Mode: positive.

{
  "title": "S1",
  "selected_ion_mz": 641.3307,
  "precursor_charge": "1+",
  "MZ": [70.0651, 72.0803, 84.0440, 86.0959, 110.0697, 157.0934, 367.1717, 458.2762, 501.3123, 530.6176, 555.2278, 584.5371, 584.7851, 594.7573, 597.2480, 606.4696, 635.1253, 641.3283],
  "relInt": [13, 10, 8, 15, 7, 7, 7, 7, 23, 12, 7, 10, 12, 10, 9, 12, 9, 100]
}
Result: Small ions: 86.0959 C5H12N+, 84.0440 C4H6NO+, 72.0803 C4H10N+, 70.0651 C4H8N+.

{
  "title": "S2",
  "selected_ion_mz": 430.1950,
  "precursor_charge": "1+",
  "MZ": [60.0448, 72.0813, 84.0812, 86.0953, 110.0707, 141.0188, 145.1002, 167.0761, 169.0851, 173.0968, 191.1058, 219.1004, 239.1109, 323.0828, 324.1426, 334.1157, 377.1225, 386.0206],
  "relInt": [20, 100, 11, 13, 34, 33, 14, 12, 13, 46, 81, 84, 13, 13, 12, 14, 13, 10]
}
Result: Small ions: 86.0953 C5H12N+, 84.0812 C5H10N+, 72.0813 C4H10N+, 60.0448 C2H6NO+.

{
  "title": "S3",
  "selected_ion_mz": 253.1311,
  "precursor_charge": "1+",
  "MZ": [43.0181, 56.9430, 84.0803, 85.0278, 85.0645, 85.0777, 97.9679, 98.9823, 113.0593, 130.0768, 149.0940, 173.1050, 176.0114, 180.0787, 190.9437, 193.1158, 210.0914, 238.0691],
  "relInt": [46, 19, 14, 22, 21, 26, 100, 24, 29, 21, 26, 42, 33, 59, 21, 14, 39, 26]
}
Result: Small ions: 84.0803 C5H10N+, 43.0181 C2H3O+.

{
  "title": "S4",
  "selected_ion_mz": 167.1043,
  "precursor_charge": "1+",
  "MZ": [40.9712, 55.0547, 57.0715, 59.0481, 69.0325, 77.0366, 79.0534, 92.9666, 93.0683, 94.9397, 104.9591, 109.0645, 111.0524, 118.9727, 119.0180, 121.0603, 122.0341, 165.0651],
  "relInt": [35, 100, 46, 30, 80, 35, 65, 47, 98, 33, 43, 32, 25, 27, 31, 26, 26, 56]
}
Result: Ion formula probably C8H16NaO2+.

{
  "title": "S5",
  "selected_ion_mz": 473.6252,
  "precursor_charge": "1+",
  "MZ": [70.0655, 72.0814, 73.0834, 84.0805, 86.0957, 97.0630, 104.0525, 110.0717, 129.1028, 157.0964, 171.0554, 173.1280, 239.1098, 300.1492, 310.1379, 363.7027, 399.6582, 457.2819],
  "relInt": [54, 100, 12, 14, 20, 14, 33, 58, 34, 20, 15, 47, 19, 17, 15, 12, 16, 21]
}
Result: Small ions: 129.1028 C6H13N2O+, 86.0957 C5H12N+, 84.0805 C5H10N+, 72.0814 C4H10N+, 70.0655 C4H8N+.

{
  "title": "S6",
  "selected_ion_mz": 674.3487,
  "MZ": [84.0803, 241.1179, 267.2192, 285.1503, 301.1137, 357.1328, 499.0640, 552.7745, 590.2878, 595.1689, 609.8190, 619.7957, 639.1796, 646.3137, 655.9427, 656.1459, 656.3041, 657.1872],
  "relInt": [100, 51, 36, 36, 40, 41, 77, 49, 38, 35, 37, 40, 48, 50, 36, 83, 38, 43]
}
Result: Mass differences fit C2H4 to 646.3137. Small ions: 84.0803 C5H10N+.

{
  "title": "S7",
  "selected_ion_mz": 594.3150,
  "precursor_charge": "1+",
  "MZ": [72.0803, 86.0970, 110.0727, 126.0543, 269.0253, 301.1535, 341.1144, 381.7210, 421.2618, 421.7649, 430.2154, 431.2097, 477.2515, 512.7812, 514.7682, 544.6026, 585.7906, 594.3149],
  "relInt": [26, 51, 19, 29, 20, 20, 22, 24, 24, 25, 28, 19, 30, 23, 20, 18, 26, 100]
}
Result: Small ions: 86.0970 C5H12N+, 72.0803 C4H10N+.

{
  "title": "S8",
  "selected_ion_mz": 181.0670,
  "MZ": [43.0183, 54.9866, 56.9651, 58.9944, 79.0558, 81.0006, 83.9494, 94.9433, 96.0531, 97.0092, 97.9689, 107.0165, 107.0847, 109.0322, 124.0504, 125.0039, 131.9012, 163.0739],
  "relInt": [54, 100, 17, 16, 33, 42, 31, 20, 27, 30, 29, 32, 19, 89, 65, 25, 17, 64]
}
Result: Mass differences fit C4H8 to 125.0039. Small ions: 43.0183 C2H3O+.

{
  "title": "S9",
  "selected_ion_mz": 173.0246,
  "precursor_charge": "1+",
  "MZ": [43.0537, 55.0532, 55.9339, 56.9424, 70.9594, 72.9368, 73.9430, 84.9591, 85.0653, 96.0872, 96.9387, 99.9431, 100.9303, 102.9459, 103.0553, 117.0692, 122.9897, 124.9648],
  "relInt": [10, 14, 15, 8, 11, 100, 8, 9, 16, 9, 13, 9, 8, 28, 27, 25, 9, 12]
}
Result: Small ions: 55.0532 C4H7+, 43.0537 C3H7+.

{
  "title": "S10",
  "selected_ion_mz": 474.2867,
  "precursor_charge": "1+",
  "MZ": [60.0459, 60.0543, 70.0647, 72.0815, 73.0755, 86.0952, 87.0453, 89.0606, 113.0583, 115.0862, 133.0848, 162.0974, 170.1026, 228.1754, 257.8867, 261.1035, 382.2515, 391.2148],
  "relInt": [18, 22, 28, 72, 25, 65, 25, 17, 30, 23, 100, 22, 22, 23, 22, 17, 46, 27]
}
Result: Small ions: 170.1026 C6H12N5O+, 115.0862 C5H11N2O+, 89.0606 C4H9O2+, 86.0952 C5H12N+, 73.0755 C3H9N2+, 72.0815 C4H10N+, 70.0647 C4H8N+.

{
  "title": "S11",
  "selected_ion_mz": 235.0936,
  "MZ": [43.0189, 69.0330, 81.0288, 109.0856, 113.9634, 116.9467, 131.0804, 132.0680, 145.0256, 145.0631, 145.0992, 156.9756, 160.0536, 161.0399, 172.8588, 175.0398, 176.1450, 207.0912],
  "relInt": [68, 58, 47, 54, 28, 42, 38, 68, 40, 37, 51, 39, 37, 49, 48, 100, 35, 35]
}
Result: Small ions: 131.0804 C5H11N2O2+, 43.0189 C2H3O+.

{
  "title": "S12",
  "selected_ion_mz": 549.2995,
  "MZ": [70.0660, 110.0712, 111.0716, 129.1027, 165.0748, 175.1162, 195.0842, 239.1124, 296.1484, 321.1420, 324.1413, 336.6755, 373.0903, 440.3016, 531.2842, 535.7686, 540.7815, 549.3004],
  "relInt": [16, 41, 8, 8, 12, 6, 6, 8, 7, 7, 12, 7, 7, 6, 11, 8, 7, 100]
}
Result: Small ions: 129.1027 C6H13N2O+, 70.0660 C4H8N+.

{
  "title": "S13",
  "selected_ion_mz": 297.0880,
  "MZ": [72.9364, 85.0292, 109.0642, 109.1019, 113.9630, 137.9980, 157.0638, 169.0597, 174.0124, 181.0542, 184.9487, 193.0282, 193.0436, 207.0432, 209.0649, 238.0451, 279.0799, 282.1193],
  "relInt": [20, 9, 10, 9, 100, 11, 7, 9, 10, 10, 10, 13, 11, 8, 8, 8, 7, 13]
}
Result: Small ions: 109.1019 C8H13+, 85.0292 C4H5O2+.

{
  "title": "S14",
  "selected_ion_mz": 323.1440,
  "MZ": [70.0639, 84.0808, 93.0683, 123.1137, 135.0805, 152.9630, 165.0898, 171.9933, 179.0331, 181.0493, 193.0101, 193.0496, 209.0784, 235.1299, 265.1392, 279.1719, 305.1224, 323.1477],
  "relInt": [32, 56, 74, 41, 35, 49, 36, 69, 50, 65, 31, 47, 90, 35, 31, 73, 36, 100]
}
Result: Small ions: 84.0808 C5H10N+, 70.0639 C4H8N+.

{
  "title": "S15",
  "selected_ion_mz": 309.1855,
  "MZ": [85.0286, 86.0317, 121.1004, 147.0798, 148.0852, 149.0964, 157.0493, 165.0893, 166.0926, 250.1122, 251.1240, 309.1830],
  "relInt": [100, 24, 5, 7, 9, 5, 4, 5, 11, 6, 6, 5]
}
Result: Candidate ion formulas, none certain: C21H25O2+ (score 0.81, explains 44%). The first would be C21H24O2 as [M+H]+. If C21H25O2+: assigned ions: 149.0964 C10H13O+, 147.0798 C10H11O+, 121.1004 C9H13+, 85.0286 C4H5O2+.

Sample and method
Sample origin: Homo sapiens
Mass spectrometer: 6545 Q-TOF LC/MS
Title: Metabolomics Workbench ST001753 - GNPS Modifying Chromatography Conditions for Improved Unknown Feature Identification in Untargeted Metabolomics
